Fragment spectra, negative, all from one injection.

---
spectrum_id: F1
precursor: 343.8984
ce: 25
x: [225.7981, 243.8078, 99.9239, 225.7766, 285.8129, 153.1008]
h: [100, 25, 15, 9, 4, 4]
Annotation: Likely inorganic or metal-containing ion. Estimated probability 0.80. Retention time: 0.4 min.

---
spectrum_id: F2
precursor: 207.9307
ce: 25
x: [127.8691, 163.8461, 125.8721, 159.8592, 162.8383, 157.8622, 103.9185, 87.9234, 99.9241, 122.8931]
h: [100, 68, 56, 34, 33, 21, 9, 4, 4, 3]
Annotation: Likely inorganic or metal-containing ion. Estimated probability 0.80. The spectrum may be mixed. Retention time: 0.4 min.

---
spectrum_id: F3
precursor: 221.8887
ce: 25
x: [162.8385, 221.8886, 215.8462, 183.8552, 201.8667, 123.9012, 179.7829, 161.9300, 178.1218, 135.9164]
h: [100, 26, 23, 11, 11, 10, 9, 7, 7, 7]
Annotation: Likely inorganic or metal-containing ion. Estimated probability 0.80. The spectrum may be mixed. Retention time: 0.4 min.

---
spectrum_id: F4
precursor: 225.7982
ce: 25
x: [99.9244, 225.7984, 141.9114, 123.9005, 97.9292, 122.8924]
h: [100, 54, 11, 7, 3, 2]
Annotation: Likely inorganic or metal-containing ion. Estimated probability 0.80. Retention time: 0.4 min.

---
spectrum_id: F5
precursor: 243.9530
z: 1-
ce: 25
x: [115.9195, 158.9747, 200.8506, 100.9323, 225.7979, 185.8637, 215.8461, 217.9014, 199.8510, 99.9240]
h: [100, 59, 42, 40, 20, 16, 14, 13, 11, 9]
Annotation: Likely inorganic or metal-containing ion. Estimated probability 0.80. The spectrum may be mixed. Retention time: 0.4 min.

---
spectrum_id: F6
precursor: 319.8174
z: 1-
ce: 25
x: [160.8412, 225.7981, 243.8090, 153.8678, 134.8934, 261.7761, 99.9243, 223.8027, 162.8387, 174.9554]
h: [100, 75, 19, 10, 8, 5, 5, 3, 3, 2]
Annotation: Likely inorganic or metal-containing ion. Estimated probability 0.80. Retention time: 0.4 min.

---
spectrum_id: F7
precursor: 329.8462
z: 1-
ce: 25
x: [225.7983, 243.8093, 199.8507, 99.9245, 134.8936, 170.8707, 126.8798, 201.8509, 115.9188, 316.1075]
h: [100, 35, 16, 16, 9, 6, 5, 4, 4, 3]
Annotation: Likely inorganic or metal-containing ion. Estimated probability 0.80. Retention time: 0.4 min.

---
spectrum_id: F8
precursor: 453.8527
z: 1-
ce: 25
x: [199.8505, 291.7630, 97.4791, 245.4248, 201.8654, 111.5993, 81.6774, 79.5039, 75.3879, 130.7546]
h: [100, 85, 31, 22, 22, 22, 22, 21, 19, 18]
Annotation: Likely inorganic or metal-containing ion. Estimated probability 0.80. Retention time: 0.4 min.

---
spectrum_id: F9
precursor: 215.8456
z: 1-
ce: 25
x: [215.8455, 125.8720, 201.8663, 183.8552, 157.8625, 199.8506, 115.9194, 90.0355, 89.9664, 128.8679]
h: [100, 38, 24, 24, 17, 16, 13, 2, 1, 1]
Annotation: Likely inorganic or metal-containing ion. Estimated probability 0.80. Retention time: 0.4 min.

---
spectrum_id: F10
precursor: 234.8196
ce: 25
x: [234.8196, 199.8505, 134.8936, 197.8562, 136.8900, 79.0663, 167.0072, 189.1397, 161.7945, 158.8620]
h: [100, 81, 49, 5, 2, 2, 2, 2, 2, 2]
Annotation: Likely inorganic or metal-containing ion. Estimated probability 0.80. Retention time: 0.4 min.

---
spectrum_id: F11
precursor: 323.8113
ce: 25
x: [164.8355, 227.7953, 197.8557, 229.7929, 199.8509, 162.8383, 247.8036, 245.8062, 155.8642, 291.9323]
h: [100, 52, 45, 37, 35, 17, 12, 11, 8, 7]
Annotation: Likely inorganic or metal-containing ion. Estimated probability 0.80. Retention time: 0.4 min.

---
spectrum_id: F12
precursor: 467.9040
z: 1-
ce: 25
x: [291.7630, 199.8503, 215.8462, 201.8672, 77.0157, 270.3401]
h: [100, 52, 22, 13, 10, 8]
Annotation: Likely inorganic or metal-containing ion. Estimated probability 0.80. Retention time: 0.5 min.

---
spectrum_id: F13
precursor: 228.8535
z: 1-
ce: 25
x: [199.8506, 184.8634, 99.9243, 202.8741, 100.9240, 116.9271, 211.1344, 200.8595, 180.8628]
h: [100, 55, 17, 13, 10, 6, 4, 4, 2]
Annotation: Likely inorganic or metal-containing ion. Estimated probability 0.80. Retention time: 0.5 min.

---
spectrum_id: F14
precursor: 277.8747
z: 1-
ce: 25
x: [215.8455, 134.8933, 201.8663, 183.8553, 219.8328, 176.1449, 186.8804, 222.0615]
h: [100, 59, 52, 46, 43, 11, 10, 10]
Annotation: Likely inorganic or metal-containing ion. Estimated probability 0.80. Retention time: 0.5 min.

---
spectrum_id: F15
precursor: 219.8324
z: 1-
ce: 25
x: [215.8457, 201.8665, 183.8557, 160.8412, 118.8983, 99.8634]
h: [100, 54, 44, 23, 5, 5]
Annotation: Likely inorganic or metal-containing ion. Estimated probability 0.80. Retention time: 0.5 min.

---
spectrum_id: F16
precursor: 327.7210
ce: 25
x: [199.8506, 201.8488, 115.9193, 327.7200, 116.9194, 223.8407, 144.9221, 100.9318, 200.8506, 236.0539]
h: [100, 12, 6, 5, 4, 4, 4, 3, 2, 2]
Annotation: Likely inorganic or metal-containing ion. Estimated probability 0.80. Retention time: 0.5 min.

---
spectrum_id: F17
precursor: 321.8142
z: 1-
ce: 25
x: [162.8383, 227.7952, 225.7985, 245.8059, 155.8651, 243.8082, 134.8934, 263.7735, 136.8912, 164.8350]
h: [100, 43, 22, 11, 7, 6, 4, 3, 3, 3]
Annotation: Likely inorganic or metal-containing ion. Estimated probability 0.80. Retention time: 0.5 min.

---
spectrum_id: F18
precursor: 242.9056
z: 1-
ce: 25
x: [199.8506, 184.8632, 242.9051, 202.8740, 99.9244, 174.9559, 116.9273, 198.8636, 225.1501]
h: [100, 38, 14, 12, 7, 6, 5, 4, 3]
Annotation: Likely inorganic or metal-containing ion. Estimated probability 0.80. Retention time: 0.5 min.

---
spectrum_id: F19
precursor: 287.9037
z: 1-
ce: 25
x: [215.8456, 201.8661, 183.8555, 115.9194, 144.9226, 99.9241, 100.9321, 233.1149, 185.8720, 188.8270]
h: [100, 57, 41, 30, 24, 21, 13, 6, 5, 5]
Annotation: Likely inorganic or metal-containing ion. Estimated probability 0.80. Retention time: 0.5 min.

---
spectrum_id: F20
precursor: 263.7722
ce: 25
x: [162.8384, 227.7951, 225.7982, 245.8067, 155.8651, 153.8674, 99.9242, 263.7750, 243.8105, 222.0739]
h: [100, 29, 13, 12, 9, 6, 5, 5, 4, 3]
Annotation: Likely inorganic or metal-containing ion. Estimated probability 0.80. Retention time: 0.5 min.

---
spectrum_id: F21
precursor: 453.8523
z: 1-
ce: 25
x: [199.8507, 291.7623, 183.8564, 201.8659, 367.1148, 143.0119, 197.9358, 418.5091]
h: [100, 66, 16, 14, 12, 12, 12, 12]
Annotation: Likely inorganic or metal-containing ion. Estimated probability 0.80. Retention time: 0.5 min.

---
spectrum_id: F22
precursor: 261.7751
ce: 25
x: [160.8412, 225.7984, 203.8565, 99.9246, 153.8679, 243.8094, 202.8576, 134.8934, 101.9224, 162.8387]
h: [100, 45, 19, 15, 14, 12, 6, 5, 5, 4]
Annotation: Likely inorganic or metal-containing ion. Estimated probability 0.80. Retention time: 0.5 min.

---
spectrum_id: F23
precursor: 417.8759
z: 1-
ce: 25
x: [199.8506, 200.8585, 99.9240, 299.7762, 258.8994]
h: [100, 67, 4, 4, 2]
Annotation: Likely inorganic or metal-containing ion. Estimated probability 0.80. Retention time: 0.6 min.

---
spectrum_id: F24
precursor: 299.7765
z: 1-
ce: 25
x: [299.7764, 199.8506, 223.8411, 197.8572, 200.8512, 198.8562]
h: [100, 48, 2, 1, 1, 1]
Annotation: Likely inorganic or metal-containing ion. Estimated probability 0.80. Retention time: 0.6 min.

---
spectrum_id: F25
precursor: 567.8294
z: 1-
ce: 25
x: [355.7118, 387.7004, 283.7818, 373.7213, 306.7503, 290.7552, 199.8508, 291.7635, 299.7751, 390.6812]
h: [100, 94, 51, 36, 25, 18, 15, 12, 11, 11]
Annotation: Likely inorganic or metal-containing ion. Estimated probability 0.80. Retention time: 0.6 min.

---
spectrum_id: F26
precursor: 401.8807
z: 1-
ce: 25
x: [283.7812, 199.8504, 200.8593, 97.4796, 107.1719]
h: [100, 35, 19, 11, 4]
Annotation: Likely inorganic or metal-containing ion. Estimated probability 0.80. Retention time: 0.6 min.

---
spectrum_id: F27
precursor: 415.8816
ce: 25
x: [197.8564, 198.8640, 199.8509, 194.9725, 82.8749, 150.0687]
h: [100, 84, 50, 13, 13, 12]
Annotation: Likely inorganic or metal-containing ion. Estimated probability 0.80. Retention time: 0.6 min.

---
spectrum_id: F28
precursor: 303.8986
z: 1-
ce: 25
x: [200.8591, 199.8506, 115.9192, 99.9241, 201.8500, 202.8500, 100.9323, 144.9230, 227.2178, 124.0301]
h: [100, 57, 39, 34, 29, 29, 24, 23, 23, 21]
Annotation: Likely inorganic or metal-containing ion. Estimated probability 0.80. Retention time: 0.6 min.

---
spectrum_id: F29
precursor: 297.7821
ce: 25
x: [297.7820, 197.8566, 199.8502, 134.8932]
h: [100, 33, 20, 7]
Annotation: Likely inorganic or metal-containing ion. Estimated probability 0.80. Retention time: 0.6 min.

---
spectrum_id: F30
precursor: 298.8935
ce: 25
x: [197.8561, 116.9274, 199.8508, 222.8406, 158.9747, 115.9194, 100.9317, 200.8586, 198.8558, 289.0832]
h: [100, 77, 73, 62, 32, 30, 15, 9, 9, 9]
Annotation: Likely inorganic or metal-containing ion. Estimated probability 0.80. The spectrum may be mixed. Retention time: 0.6 min.

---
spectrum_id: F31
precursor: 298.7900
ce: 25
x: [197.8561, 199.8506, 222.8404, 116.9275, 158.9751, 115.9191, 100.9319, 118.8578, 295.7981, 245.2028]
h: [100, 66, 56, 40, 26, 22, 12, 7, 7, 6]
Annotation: Likely inorganic or metal-containing ion. Estimated probability 0.80. The spectrum may be mixed. Retention time: 0.6 min.

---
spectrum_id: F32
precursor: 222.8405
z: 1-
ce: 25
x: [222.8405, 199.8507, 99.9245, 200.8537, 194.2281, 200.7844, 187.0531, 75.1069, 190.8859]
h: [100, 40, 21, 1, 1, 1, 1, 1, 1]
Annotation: Likely inorganic or metal-containing ion. A better scan would help confirm this. Estimated probability 0.78. Retention time: 0.6 min.

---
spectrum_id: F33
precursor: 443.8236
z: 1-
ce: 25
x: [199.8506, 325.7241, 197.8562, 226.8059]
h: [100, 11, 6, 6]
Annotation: Likely inorganic or metal-containing ion. Estimated probability 0.80. Retention time: 0.7 min.

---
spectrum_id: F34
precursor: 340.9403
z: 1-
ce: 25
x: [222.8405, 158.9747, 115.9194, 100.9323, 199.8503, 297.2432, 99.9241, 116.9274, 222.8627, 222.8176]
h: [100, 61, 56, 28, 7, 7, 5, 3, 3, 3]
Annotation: Likely inorganic or metal-containing ion. Estimated probability 0.80. Retention time: 0.7 min.

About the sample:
Source: Homo sapiens
Mass spectrometer: Thermo Q Exactive Orbitrap
Run details: a blank or control run
Study design: Targeted lipidomics of RCC4 clear cell renal carcinoma cells comparing STBD1 knockdown with control shRNA cells. The study asks how STBD1 affects lipid composition and lipid droplet metabolism. Runs were acquired in positive and negative ion mode, with pooled QC runs.
Sample metadata: extract: methanol-chloroform lipid extraction; material: renal cancer cells; strain: RCC4; medium: DMEM with 10% fetal bovine serum; method: negative ion mode; genotype: control shRNA (shNC)
Study: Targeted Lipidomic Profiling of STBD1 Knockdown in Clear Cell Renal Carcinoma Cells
